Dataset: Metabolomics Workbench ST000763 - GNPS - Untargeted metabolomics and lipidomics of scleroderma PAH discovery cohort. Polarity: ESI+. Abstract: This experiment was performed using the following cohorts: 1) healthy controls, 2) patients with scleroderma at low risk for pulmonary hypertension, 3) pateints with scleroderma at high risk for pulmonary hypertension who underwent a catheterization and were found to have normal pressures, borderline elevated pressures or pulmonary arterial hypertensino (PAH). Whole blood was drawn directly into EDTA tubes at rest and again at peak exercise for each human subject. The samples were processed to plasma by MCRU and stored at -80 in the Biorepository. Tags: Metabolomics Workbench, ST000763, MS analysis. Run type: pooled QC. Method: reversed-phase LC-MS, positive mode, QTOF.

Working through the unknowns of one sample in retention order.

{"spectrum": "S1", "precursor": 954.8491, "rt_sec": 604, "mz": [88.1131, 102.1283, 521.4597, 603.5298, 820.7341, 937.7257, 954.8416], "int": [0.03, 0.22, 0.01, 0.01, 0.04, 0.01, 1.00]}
By mass alone: 102.1283 C6H16N+, 88.1131 C5H14N+.

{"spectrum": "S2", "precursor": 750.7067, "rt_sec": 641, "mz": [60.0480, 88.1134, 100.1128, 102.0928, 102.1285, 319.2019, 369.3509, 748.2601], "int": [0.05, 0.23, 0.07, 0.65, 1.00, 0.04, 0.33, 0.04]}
By mass alone: 102.1285 C6H16N+, 100.1128 C6H14N+.

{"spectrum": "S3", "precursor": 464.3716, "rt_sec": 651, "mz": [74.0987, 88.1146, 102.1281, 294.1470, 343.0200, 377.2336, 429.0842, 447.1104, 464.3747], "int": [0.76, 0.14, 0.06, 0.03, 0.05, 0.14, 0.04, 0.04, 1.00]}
Ion formula probably C28H50NO4+. A better scan would help confirm this.

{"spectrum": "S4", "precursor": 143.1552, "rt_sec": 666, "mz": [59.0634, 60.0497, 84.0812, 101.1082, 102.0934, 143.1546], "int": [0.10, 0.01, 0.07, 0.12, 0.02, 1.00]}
Likely formula C8H18N2 ([M+H]+, ion C8H19N2+). Class: Organonitrogen compounds.
Fragment ions: 84.0812: C5H10N+ | 101.1082: C5H13N2+ | 143.1546: precursor

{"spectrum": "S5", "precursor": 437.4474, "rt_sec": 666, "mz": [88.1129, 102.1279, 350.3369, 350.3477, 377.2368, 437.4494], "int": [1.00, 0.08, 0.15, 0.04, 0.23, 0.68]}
Candidate ion formulas, none certain: C28H57N2O+ (score 0.24, explains 49%). By mass alone: 102.1279 C6H16N+, 88.1129 C5H14N+.

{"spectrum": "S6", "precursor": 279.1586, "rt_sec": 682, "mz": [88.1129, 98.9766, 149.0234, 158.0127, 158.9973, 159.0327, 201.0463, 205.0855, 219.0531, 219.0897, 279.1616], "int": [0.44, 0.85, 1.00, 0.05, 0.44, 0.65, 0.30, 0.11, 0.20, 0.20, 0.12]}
Likely calcium adduct ion: CaC10H27N2O4+.

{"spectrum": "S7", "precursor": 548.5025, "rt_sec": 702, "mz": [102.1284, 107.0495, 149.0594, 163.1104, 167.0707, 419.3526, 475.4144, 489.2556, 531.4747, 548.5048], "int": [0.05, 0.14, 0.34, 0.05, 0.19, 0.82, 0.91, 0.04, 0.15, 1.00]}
Likely Irganox 1076, CCCCCCCCCCCCCCCCCCOC(=O)CCc1cc(C(C)(C)C)c(O)c(C(C)(C)C)c1 or a close isomer (C35H62O3, [M+NH4]+). Class: Fatty Acyls.
Fragment ions: 107.0495: C7H7O+ | 149.0594: C9H9O2+ | 167.0707: C9H11O3+ | 419.3526: C27H47O3+ | 475.4144: C31H55O3+ | 548.5048: precursor
Chance of each structure for C35H62O3 [M+NH4]+: Irganox 1076, CCCCCCCCCCCCCCCCCCOC(=O)CCc1cc(C(C)(C)C)c(O)c(C(C)(C)C)c1: 0.43 | octadecyl 3-(2,3-ditert-butyl-4-hydroxyphenyl)propanoate, CCCCCCCCCCCCCCCCCCOC(=O)CCc1ccc(O)c(C(C)(C)C)c1C(C)(C)C: 0.03 | other: 0.54

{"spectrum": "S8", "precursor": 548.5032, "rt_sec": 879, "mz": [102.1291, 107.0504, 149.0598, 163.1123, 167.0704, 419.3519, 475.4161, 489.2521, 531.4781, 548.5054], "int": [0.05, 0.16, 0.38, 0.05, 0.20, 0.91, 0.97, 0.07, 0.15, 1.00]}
Likely Irganox 1076, CCCCCCCCCCCCCCCCCCOC(=O)CCc1cc(C(C)(C)C)c(O)c(C(C)(C)C)c1 or a close isomer (C35H62O3, [M+NH4]+). Class: Fatty Acyls.
Fragment ions: 149.0598: C9H9O2+ | 163.1123: C11H15O+ | 167.0704: C9H11O3+ | 419.3519: C27H47O3+ | 475.4161: C31H55O3+ | 531.4781: C35H63O3+ | 548.5054: precursor
Chance of each structure for C35H62O3 [M+NH4]+: Irganox 1076, CCCCCCCCCCCCCCCCCCOC(=O)CCc1cc(C(C)(C)C)c(O)c(C(C)(C)C)c1: 0.43 | octadecyl 3-(2,3-ditert-butyl-4-hydroxyphenyl)propanoate, CCCCCCCCCCCCCCCCCCOC(=O)CCc1ccc(O)c(C(C)(C)C)c1C(C)(C)C: 0.03 | other: 0.54

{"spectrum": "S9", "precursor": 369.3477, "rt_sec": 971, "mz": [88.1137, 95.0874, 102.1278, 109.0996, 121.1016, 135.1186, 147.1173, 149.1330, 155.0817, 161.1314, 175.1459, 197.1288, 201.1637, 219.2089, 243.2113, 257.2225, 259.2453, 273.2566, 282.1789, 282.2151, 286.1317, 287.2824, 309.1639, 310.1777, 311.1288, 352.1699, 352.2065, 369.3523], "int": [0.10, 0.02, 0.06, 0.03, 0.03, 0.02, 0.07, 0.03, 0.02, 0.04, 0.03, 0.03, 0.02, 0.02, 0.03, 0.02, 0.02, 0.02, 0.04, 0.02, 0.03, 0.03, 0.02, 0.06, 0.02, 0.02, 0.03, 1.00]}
By mass alone: 149.1330 C11H17+, 147.1173 C11H15+, 121.1016 C9H13+, 102.1278 C6H16N+.

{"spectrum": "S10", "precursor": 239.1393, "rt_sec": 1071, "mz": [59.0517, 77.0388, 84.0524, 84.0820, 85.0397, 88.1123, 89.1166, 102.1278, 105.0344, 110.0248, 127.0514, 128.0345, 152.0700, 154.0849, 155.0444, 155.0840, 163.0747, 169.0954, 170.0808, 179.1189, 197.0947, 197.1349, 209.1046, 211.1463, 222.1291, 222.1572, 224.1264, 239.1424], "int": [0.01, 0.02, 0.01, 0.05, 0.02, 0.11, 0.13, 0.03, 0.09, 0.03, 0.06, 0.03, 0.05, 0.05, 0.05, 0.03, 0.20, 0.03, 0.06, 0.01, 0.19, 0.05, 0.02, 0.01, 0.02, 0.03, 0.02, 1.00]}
By mass alone: 128.0345 C5H6NO3+, 110.0248 C5H4NO2+, 102.1278 C6H16N+, 88.1123 C5H14N+, 85.0397 C3H5N2O+, 77.0388 C6H5+.

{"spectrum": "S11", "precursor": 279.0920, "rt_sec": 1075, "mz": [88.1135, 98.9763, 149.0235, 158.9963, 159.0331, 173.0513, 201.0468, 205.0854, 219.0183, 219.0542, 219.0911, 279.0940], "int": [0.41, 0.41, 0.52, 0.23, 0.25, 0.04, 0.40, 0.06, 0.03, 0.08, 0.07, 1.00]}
Ion formula C18H16OP+; adduct and structure open. Much of the strong signal is not assigned to this ion.

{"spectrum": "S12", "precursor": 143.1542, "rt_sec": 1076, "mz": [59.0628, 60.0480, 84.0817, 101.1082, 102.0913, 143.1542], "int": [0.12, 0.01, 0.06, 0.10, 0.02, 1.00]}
Likely formula C8H18N2 ([M+H]+, ion C8H19N2+). Class: Organonitrogen compounds.
Fragment ions: 84.0817: C5H10N+ | 101.1082: C5H13N2+ | 143.1542: precursor
Chance of each structure for C8H18N2 [M+H]+: N,N'-di(propan-2-yl)ethene-1,2-diamine, CC(C)NC=CNC(C)C: 0.06 | N,N'-di(propan-2-yl)ethanimidamide, CC(=NC(C)C)NC(C)C: 0.06 | other: 0.88

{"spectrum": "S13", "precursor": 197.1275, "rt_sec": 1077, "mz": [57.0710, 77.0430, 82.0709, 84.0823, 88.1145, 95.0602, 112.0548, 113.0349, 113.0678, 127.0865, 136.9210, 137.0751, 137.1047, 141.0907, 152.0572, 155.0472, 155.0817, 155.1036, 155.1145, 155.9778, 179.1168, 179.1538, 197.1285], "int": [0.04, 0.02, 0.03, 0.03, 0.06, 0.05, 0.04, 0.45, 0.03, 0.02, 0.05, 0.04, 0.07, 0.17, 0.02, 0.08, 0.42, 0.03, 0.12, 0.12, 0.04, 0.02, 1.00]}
Likely formula C10H16N2O2 ([M+H]+, ion C10H17N2O2+).
Fragment ions: 95.0602: C5H7N2+ | 113.0349: C4H5N2O2+ | 127.0865: C6H11N2O+ | 141.0907: C8H13O2+ | 155.0817: C7H11N2O2+ | 197.1285: precursor

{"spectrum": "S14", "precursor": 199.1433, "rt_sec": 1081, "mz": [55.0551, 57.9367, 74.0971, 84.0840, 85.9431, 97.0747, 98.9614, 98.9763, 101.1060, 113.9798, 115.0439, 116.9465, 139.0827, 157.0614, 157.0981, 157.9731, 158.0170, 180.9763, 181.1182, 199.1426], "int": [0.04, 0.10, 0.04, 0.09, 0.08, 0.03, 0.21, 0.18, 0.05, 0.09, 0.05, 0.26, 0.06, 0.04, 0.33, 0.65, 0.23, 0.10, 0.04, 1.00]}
By mass alone: 74.0971 C4H12N+, 55.0551 C4H7+.

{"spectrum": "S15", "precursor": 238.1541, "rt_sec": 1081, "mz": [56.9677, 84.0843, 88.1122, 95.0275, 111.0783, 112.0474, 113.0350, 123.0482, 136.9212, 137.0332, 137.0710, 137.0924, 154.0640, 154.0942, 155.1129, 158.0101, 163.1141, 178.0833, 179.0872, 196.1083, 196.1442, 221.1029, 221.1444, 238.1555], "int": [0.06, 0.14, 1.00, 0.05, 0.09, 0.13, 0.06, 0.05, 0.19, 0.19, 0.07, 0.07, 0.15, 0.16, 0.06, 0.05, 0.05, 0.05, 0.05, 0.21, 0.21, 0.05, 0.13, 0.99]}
Ion formula probably C12H20N3O2+. Another ion of the same compound would help confirm this.
Fragment ions: 88.1122: C5H14N+ | 113.0350: C4H5N2O2+ | 137.0710: C7H9N2O+ | 196.1083: C9H14N3O2+ | 196.1442: C10H18N3O+ | 238.1555: precursor

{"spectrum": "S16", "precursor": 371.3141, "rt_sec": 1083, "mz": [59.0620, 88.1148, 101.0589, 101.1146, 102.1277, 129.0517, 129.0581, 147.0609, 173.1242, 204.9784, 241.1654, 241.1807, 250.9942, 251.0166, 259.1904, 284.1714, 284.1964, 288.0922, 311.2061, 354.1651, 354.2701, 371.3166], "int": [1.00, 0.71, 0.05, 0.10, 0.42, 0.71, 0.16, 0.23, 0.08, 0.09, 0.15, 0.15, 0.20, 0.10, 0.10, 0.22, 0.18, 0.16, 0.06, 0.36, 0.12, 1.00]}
Ion formula probably C22H43O4+. A better scan would help confirm this.

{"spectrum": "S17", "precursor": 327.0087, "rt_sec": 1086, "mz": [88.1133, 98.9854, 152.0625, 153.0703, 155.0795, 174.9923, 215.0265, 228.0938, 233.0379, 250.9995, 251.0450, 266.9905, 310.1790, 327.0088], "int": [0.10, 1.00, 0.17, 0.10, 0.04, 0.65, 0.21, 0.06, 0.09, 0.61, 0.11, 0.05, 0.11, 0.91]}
Likely formula C9H18Cl3O4P ([M+H]+, ion C9H19Cl3O4P+).

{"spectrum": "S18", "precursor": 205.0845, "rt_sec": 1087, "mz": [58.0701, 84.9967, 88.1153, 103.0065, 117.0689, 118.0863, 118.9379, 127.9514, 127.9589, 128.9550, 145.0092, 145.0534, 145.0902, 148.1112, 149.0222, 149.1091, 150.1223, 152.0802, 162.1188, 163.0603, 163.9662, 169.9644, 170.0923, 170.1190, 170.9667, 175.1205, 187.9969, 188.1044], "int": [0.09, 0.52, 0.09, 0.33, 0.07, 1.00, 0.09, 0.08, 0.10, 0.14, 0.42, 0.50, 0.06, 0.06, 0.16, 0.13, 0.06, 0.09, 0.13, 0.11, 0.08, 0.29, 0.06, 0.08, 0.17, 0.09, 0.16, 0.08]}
Likely calcium adduct ion: CaC6H17N2O3+. A better scan would help confirm this.

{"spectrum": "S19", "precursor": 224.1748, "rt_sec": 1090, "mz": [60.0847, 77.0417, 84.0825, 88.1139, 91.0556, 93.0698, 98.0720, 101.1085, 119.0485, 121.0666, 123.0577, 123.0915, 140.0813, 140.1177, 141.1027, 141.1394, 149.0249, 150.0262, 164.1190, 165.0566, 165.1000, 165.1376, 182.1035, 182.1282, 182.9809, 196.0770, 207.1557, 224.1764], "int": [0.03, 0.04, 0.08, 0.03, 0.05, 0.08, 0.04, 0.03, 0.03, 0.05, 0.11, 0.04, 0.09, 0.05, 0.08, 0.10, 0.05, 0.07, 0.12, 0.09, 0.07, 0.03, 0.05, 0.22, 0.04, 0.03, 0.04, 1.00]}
Precursor loses C3H6 to 182.1282. By mass alone: 141.1394 C8H17N2+, 141.1027 C7H13N2O+, 140.1177 C7H14N3+, 140.0813 C6H10N3O+, 123.0915 C7H11N2+, 93.0698 C7H9+.
